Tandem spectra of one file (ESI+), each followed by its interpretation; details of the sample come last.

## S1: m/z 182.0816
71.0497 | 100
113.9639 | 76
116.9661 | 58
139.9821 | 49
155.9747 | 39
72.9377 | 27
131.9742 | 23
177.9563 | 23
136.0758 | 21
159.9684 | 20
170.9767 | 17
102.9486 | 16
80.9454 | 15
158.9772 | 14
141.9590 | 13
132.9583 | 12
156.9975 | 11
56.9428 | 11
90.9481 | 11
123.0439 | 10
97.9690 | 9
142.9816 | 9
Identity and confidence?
Ion formula probably C9H12NO3+. Another ion of the same compound would help confirm this. Much of the strong signal is not assigned to this ion. Retention time: 0.5 min.

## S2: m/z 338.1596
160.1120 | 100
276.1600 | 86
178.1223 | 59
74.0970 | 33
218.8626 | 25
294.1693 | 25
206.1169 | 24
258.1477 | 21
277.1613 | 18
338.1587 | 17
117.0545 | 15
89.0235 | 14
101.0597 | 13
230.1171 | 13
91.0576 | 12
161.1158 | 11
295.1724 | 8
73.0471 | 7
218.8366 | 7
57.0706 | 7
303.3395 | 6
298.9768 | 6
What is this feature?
Ion C17H24NO6+, likely [M+H]+ of C17H23NO6; structure open. Retention time: 0.7 min.
Assigned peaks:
- 57.0706 C4H9+
- 74.0970 C4H12N+
- 89.0235 C3H5O3+
- 101.0597 C5H9O2+
- 117.0545 C5H9O3+
- 160.1120 C11H14N+
- 178.1223 C11H16NO+
- 276.1600 C16H22NO3+ (CH2O3 lost)
- 338.1587 C17H24NO6+ precursor

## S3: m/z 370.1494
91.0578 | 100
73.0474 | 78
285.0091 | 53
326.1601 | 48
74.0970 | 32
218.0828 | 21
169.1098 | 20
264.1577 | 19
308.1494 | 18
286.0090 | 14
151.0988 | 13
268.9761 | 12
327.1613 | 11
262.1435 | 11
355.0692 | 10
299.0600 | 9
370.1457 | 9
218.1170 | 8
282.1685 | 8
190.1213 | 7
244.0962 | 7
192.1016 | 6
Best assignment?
Ion formula probably C17H24NO8+. This spectrum alone may not be enough to confirm it. Much of the strong signal is not assigned to this ion. Retention time: 0.9 min.

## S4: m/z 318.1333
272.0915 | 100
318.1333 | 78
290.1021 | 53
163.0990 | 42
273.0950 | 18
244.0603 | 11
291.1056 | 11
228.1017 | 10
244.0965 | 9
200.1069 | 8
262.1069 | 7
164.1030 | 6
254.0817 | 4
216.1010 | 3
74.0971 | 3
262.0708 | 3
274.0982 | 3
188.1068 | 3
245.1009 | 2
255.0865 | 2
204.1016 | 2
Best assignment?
Ion C17H20NO5+, likely [M+H]+ of C17H19NO5; structure open. Retention time: 0.9 min.
Assigned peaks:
- 163.0990 C10H13NO+•
- 200.1069 C13H14NO+
- 228.1017 C14H14NO2+ (C3H6O3 lost)
- 244.0603 C13H10NO4+ (C4H10O lost)
- 272.0915 C15H14NO4+ (C2H6O lost)
- 318.1333 C17H20NO5+ precursor

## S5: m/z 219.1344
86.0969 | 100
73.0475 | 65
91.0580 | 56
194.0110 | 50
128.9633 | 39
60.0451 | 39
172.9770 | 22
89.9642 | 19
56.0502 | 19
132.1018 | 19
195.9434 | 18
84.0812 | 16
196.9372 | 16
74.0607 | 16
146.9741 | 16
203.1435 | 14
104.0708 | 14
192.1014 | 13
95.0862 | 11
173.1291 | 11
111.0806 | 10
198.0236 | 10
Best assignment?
Ion formula C9H19N2O4+; adduct and structure open. A better scan would help confirm this. Much of the strong signal is not assigned to this ion. Retention time: 0.5 min.

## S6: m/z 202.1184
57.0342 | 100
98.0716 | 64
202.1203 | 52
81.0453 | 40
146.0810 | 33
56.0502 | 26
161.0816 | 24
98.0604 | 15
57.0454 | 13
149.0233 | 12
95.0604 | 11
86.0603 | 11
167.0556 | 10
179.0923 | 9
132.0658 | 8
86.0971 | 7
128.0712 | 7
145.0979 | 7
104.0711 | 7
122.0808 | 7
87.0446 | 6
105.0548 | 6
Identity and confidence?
Ion formula probably C8H16N3O3+. Retention time: 0.3 min.
Assigned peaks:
- 56.0502 C3H6N+
- 57.0342 C3H5O+
- 57.0454 C2H5N2+
- 81.0453 C4H5N2+
- 86.0603 C4H8NO+
- 86.0971 C5H12N+
- 87.0446 C4H7O2+
- 95.0604 C5H7N2+
- 98.0604 C5H8NO+
- 98.0716 C4H8N3+
- 104.0711 C4H10NO2+ (C4H6N2O lost)
- 105.0548 C4H9O3+ (C4H7N3 lost)
- 122.0808 C4H12NO3+ (C4H4N2 lost)
- 128.0712 C6H10NO2+ (C2H6N2O lost)
- 132.0658 C5H10NO3+ (C3H6N2 lost)
- 145.0979 C6H13N2O2+ (C2H3NO lost)
- 146.0810 C6H12NO3+ (C2H4N2 lost)
- 202.1203 C8H16N3O3+ precursor

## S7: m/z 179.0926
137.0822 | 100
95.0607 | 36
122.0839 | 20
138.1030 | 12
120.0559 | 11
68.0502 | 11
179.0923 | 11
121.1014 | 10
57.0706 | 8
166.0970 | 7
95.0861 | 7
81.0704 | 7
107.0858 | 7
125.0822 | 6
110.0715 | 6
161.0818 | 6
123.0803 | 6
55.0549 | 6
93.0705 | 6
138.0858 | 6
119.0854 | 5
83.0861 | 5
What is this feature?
Ion C8H11N4O+, likely [M+H]+ of C8H10N4O; structure open. Retention time: 0.2 min.
Assigned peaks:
- 55.0549 C4H7+
- 57.0706 C4H9+
- 68.0502 C4H6N+
- 81.0704 C6H9+ (C2H2N4O lost)
- 83.0861 C6H11+ (C2N4O lost)
- 95.0607 C5H7N2+ (C3H4N2O lost)
- 110.0715 C5H8N3+ (C3H3NO lost)
- 120.0559 C6H6N3+ (C2H5NO lost)
- 122.0839 C7H10N2+•
- 125.0822 C5H9N4+ (C3H2O lost)
- 137.0822 C6H9N4+ (C2H2O lost)
- 161.0818 C8H9N4+ (H2O lost)
- 179.0923 C8H11N4O+ precursor

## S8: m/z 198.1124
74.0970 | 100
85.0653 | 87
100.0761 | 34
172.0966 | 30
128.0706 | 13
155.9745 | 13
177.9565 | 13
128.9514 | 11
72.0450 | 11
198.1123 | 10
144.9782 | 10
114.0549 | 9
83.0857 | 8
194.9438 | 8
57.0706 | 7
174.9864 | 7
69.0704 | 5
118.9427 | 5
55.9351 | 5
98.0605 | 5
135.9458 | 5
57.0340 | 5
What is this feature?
Ion C10H16NO3+, likely [M+H]+ of C10H15NO3; structure open. Retention time: 0.9 min.
Assigned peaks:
- 57.0340 C3H5O+
- 57.0706 C4H9+
- 69.0704 C5H9+
- 72.0450 C3H6NO+
- 74.0970 C4H12N+
- 83.0857 C6H11+
- 85.0653 C5H9O+
- 98.0605 C5H8NO+
- 100.0761 C5H10NO+ (C5H6O2 lost)
- 114.0549 C5H8NO2+ (C5H8O lost)
- 128.0706 C6H10NO2+ (C4H6O lost)
- 172.0966 C8H14NO3+ (C2H2 lost)
- 198.1123 C10H16NO3+ precursor

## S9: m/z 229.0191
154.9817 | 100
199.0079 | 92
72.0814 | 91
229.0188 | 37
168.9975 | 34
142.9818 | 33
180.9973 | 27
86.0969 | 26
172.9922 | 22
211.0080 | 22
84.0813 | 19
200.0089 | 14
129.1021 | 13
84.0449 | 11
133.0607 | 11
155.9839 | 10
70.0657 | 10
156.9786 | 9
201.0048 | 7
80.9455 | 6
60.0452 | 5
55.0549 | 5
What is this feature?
Losses from the precursor: C2H4O2 to 168.9975. Retention time: 0.5 min.

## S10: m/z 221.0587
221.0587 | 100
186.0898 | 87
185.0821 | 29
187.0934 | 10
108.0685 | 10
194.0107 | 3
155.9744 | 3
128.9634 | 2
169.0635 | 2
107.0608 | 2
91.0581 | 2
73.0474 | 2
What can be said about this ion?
Ion C10H10ClN4+, likely [M+H]+ of C10H9ClN4; structure open. Retention time: 0.9 min.
Assigned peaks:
- 108.0685 C6H8N2+•
- 185.0821 C10H9N4+ (HCl lost)
- 186.0898 C10H10N4+•
- 221.0587 C10H10ClN4+ precursor
Ranked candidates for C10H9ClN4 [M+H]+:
- 4-N-(5-chloropyrimidin-2-yl)benzene-1,4-diamine, Nc1ccc(Nc2ncc(Cl)cn2)cc1, p=0.27
- Nc1ccc(Nc2nccc(Cl)n2)cc1 (in silico), p=0.12
- 4-N-(6-chloropyridazin-3-yl)benzene-1,4-diamine, Nc1ccc(Nc2ccc(Cl)nn2)cc1, p=0.03
- not listed, p=0.58

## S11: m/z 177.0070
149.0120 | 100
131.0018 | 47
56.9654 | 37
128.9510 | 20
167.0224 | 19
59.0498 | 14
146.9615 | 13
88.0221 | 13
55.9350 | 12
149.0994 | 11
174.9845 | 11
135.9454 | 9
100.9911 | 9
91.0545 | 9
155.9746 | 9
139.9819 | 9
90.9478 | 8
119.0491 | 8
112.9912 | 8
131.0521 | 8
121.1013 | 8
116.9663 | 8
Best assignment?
Losses from the precursor: CO to 149.0120, CH2O2 to 131.0018. Retention time: 0.7 min.

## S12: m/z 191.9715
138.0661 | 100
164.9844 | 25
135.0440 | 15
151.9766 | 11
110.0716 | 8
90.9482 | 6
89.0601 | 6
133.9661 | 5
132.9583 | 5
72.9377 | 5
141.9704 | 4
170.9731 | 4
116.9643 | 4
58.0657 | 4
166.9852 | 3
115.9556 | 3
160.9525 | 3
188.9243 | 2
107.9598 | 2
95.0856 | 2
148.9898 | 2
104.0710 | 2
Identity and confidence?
No annotation. Retention time: 0.6 min.

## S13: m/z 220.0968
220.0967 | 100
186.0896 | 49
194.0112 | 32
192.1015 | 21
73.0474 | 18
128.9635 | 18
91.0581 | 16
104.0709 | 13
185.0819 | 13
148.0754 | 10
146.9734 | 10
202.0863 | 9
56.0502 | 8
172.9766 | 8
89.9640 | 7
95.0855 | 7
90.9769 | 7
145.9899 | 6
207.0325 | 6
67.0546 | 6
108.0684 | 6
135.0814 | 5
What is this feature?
Ion formula probably C12H14NO3+. Retention time: 1.0 min.

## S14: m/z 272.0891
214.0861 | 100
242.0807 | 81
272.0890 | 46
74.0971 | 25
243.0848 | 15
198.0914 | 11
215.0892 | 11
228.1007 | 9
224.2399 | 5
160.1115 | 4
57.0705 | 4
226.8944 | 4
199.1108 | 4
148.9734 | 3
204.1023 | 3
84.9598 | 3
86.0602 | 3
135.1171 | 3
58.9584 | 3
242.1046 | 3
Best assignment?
Ion formula C13H15NNaO4+; adduct and structure open. Another ion of the same compound would help confirm this. Retention time: 0.7 min.

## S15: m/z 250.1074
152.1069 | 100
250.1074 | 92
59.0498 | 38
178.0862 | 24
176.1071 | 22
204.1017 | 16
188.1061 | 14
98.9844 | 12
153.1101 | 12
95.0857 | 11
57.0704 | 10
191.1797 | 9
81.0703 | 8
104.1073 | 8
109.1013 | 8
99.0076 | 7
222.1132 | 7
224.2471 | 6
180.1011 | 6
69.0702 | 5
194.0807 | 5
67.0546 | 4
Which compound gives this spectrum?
Ion C13H16NO4+, likely [M+H]+ of C13H15NO4; structure open. Retention time: 1.1 min.
Assigned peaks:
- 57.0704 C4H9+
- 59.0498 C3H7O+
- 67.0546 C5H7+
- 69.0702 C5H9+
- 81.0703 C6H9+
- 95.0857 C7H11+
- 99.0076 C4H3O3+
- 109.1013 C8H13+
- 152.1069 C9H14NO+ (C4H2O3 lost)
- 176.1071 C11H14NO+ (C2H2O3 lost)
- 178.0862 C10H12NO2+ (C3H4O2 lost)
- 194.0807 C10H12NO3+ (C3H4O lost)
- 204.1017 C12H14NO2+ (CH2O2 lost)
- 222.1132 C12H16NO3+ (CO lost)
- 250.1074 C13H16NO4+ precursor
Ranked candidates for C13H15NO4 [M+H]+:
- O=C(O)C1C2C=CC3(O2)C1C(=O)N1CCCCC13 (in silico), p=0.11
- not listed, p=0.89

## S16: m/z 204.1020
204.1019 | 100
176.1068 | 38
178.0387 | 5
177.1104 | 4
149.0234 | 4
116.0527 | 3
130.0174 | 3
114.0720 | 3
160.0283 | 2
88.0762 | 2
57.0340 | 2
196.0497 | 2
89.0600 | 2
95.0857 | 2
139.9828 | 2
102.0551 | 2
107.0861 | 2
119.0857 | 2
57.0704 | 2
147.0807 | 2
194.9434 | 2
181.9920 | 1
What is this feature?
Ion formula probably C12H14NO2+. Retention time: 1.0 min.
Assigned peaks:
- 57.0340 C3H5O+
- 57.0704 C4H9+
- 88.0762 C4H10NO+
- 95.0857 C7H11+
- 102.0551 C4H8NO2+
- 107.0861 C8H11+ (C4H3NO2 lost)
- 119.0857 C9H11+ (C3H3NO2 lost)
- 147.0807 C10H11O+ (C2H3NO lost)
- 176.1068 C11H14NO+ (CO lost)
- 204.1019 C12H14NO2+ precursor

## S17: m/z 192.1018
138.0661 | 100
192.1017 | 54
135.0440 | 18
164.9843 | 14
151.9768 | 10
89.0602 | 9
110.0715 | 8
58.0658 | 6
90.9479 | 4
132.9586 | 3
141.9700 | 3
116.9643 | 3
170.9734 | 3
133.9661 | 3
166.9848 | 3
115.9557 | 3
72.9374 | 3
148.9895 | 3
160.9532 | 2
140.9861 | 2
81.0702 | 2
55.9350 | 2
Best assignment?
Ion formula probably C11H14NO2+. This spectrum alone may not be enough to confirm it. Retention time: 0.8 min.

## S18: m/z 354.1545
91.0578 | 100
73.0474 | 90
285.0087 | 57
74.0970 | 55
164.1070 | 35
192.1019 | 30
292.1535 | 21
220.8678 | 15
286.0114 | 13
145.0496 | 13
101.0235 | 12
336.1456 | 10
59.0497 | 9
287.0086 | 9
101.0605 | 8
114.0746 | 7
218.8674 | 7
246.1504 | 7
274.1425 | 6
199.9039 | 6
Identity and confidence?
Losses from the precursor: H2O to 336.1456, C6H10O5 to 192.1019. Low-mass fragments fit 164.1070 C10H14NO+, 145.0496 C6H9O4+, 101.0235 C4H5O3+, 74.0970 C4H12N+, 59.0497 C3H7O+. Retention time: 0.7 min.

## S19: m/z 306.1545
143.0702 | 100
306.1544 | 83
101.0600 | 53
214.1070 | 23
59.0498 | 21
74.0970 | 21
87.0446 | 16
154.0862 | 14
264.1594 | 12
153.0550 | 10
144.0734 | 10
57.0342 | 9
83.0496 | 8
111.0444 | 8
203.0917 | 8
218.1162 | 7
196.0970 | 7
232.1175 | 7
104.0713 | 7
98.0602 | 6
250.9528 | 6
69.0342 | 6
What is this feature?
Formula candidates: C13H24NO7+ 0.59. Under C13H24NO7+: assigned ions: 214.1070 C10H16NO4+, 203.0917 C9H15O5+, 196.0970 C10H14NO3+, 154.0862 C8H12NO2+, 153.0550 C8H9O3+, 143.0702 C7H11O3+, 111.0444 C6H7O2+, 101.0600 C5H9O2+, 87.0446 C4H7O2+, 83.0496 C5H7O+, 69.0342 C4H5O+, 59.0498 C3H7O+, 57.0342 C3H5O+. Retention time: 0.7 min.

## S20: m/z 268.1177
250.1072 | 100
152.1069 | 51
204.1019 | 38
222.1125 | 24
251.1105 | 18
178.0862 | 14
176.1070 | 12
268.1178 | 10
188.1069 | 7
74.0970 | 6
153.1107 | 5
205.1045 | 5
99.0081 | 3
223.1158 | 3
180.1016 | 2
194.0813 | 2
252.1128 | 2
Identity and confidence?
Ion C13H18NO5+, likely [M+H]+ of C13H17NO5; structure open. Retention time: 0.7 min.
Assigned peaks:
- 74.0970 C4H12N+
- 152.1069 C9H14NO+
- 176.1070 C11H14NO+ (C2H4O4 lost)
- 178.0862 C10H12NO2+ (C3H6O3 lost)
- 188.1069 C12H14NO+ (CH4O4 lost)
- 204.1019 C12H14NO2+ (CH2O2 + H2O lost)
- 222.1125 C12H16NO3+ (CH2O2 lost)
- 250.1072 C13H16NO4+ (H2O lost)
- 268.1178 C13H18NO5+ precursor

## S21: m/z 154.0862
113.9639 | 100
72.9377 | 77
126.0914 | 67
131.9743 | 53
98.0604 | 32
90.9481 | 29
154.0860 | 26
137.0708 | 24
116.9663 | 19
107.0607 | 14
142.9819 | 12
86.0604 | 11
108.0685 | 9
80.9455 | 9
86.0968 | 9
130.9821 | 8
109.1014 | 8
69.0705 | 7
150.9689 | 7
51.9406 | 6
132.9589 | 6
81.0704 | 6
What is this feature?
Ion formula probably C8H12NO2+. Possibly formed in the source. Much of the strong signal is not assigned to this ion. Retention time: 0.7 min.

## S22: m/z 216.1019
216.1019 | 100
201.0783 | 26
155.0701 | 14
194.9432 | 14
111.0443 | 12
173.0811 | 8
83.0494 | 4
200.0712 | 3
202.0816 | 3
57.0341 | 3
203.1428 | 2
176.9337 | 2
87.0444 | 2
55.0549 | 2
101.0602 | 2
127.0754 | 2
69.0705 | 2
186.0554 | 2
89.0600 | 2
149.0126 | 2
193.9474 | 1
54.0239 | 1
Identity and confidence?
Ion C13H14NO2+, likely [M+H]+ of C13H13NO2; structure open. Retention time: 1.1 min.
Assigned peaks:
- 55.0549 C4H7+
- 57.0341 C3H5O+
- 69.0705 C5H9+
- 83.0494 C5H7O+
- 87.0444 C4H7O2+
- 101.0602 C5H9O2+
- 111.0443 C6H7O2+
- 127.0754 C7H11O2+ (C6H3N lost)
- 186.0554 C11H8NO2+ (C2H6 lost)
- 200.0712 C12H10NO2+ (CH4 lost)
- 201.0783 C12H11NO2+•
- 216.1019 C13H14NO2+ precursor

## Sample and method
Acquired on: Q Exactive HF
Preparation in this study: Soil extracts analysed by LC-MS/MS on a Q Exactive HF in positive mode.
Sample metadata: run type: pooled QC
Study: Tuebingen Forest Soil Meta-Metabolome
